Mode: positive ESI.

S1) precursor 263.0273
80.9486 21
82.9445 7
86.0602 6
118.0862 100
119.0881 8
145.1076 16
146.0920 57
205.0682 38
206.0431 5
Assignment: No formula scored well. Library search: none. Eluted at 16 s.

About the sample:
Source given for the study: food metagenome
Mass spectrometer: maXis
Preparation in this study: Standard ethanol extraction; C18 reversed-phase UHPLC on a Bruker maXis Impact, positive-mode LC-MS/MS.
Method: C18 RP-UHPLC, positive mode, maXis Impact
Extract: ethanol
Project: GFOP - Food - Plate10 complex condiments
